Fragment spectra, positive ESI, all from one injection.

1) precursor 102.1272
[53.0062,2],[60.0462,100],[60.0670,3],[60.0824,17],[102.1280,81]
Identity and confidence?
Ion formula probably C6H16N+. It comes off at 179 s.

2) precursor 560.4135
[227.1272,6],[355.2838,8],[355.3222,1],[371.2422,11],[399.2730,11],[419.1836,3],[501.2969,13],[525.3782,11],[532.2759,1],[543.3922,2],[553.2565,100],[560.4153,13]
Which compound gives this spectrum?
Ion formula C30H58NO8+; adduct and structure open. A better scan would help confirm this. Some main peaks are unassigned, so the spectrum may be mixed. It comes off at 163 s.

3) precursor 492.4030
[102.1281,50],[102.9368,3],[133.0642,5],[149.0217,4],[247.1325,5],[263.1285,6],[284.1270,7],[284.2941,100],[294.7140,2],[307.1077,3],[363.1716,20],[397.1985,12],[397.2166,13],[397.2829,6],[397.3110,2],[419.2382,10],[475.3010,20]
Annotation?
Fragments with one fitting formula: 102.1281 C6H16N+. Ranked ion formulas (unconfirmed): C30H54NO4+ (45% of fragment height). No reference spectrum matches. It comes off at 182 s.

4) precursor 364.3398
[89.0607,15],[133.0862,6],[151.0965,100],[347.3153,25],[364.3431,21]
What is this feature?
[M+NH4]+ of C20H42O4; probably 2-[2-(2-tetradecoxyethoxy)ethoxy]ethanol, CCCCCCCCCCCCCCOCCOCCOCCO or a near isomer. Class: Organooxygen compounds. Estimated probability 0.72. It comes off at 164 s.
Chance of each structure for C20H42O4 [M+NH4]+: 2-[2-(2-tetradecoxyethoxy)ethoxy]ethanol, CCCCCCCCCCCCCCOCCOCCOCCO: 0.72; none of these: 0.28
Peak assignments: 151.0965 C6H15O4+; 347.3153 C20H43O4+ (NH3 lost); 364.3431 precursor

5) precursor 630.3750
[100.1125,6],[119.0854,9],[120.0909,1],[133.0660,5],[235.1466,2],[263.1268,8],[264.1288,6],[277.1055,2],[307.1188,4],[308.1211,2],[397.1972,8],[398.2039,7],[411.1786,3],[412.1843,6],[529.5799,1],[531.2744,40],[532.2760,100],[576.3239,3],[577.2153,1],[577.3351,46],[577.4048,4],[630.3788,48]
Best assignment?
Fragments with one fitting formula: 119.0854 C9H11+, 100.1125 C6H14N+. No confident formula. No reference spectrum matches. It comes off at 171 s.

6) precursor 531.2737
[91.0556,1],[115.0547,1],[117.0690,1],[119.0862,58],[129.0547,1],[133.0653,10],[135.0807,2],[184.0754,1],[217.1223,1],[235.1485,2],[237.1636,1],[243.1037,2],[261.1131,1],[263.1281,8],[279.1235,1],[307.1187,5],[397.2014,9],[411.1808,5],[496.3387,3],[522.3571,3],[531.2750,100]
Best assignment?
Ion formula probably C33H39O6+. This ion alone may not settle the call. Estimated probability 0.78. It comes off at 182 s.
Peak assignments: 119.0862 C9H11+; 133.0653 C9H9O+; 235.1485 C18H19+; 263.1281 C15H19O4+; 307.1187 C16H19O6+; 397.2014 C24H29O5+; 411.1808 C24H27O6+; 531.2750 precursor

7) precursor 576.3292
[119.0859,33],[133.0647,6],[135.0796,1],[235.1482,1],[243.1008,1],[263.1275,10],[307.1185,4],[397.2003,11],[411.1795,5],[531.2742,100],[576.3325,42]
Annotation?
Neutral losses: C2H7N to 531.2742. Fragments with one fitting formula: 119.0859 C9H11+. Ranked ion formulas (unconfirmed): C28H51NO9P+ (100% of fragment height). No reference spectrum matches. It comes off at 170 s.

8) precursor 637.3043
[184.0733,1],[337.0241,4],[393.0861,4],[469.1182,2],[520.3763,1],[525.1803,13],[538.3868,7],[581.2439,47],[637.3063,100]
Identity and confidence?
Ion formula probably C33H51O8P2+. This ion alone may not settle the call. Estimated probability 0.76. It comes off at 165 s.
Peak assignments: 393.0861 C15H23O8P2+; 469.1182 C21H27O8P2+; 525.1803 C25H35O8P2+; 581.2439 C29H43O8P2+ (C4H8 lost); 637.3063 precursor

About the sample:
Organism or sample type: Mus musculus
Run details: material: plasma; treatment: maternal Mediterranean diet plus BPA; time: 10 months
Dataset: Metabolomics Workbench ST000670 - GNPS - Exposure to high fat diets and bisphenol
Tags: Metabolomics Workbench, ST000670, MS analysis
